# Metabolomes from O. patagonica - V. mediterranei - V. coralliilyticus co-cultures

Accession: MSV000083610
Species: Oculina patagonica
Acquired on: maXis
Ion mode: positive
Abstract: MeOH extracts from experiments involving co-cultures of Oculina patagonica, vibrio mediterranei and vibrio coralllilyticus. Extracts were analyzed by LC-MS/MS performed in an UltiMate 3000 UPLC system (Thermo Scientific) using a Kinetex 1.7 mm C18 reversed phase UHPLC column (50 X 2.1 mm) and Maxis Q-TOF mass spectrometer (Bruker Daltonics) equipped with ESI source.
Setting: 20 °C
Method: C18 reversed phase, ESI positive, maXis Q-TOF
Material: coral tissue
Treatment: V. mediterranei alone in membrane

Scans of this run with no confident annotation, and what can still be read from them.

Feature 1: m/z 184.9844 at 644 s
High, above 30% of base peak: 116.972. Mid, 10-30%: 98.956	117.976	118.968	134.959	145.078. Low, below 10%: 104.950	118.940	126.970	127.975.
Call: Reads as inorganic or metal-containing ion.

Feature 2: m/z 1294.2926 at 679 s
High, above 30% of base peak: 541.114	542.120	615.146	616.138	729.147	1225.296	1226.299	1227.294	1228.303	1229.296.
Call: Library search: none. Formula: undetermined.

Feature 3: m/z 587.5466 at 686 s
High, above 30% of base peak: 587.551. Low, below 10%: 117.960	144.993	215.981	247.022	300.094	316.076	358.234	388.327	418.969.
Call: Ion formula probably C36H72N2NaO2+. This ion alone may not settle the call.

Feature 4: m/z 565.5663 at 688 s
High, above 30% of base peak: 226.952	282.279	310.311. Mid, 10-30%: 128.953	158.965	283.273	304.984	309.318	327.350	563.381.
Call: Ion formula probably C36H73N2O2+. A better scan would help confirm this.
Annotated peaks: m/z 282.279 C18H36NO+; m/z 283.273 C17H35N2O+; m/z 310.311 C20H40NO+
Ranked candidates for C36H72N2O2 [M+H]+: N-[2-(hexadecanoylamino)ethyl]octadecanamide, CCCCCCCCCCCCCCCCCC(=O)NCCNC(=O)CCCCCCCCCCCCCCC, p=0.27; N-[4-(hexadecanoylamino)butyl]hexadecanamide, CCCCCCCCCCCCCCCC(=O)NCCCCNC(=O)CCCCCCCCCCCCCCC, p=0.10; not listed, p=0.63

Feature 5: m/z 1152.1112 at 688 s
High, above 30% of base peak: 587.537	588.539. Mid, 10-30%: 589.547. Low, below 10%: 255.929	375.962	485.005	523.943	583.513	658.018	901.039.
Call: Ion formula probably C72H144N4NaO4+. This ion alone may not settle the call. Much of the strong signal is not assigned to this ion.

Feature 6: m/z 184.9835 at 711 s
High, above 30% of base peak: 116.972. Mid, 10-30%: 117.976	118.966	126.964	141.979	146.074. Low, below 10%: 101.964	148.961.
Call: Reads as inorganic or metal-containing ion.

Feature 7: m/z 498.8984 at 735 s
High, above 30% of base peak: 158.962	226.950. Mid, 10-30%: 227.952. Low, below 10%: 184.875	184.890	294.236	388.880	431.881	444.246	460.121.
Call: Reads as inorganic or metal-containing ion.

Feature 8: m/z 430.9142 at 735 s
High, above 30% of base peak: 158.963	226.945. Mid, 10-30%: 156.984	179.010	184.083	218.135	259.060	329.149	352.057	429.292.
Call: Reads as inorganic or metal-containing ion. A better scan would help confirm this.

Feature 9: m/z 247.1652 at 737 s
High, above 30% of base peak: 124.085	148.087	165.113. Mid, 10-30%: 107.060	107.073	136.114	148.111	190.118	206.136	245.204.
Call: Ion formula C12H19N6+; adduct and structure open. A better scan would help confirm this. Much of the strong signal is not assigned to this ion.

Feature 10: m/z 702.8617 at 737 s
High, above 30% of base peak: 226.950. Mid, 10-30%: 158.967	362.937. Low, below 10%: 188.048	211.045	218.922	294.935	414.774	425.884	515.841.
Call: Probably not a sample metabolite as such: salt cluster ion, C7H14O21P2Na9+. A better scan would help confirm this.

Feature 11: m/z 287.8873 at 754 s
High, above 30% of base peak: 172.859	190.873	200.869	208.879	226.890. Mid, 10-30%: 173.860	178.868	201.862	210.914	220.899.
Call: Ion formula probably C5H4BrN3NaOS2+. Much of the strong signal is not assigned to this ion.

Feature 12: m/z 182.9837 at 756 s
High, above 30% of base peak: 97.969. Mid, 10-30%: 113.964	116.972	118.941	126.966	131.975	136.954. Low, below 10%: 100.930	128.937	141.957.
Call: Reads as inorganic or metal-containing ion.

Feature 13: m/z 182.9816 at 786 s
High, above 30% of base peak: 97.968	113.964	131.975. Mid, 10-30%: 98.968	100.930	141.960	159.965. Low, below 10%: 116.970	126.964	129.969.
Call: Reads as inorganic or metal-containing ion.

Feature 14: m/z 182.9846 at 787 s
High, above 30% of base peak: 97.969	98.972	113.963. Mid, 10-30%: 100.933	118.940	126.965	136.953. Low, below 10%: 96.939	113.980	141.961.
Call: Reads as inorganic or metal-containing ion. A better scan would help confirm this.
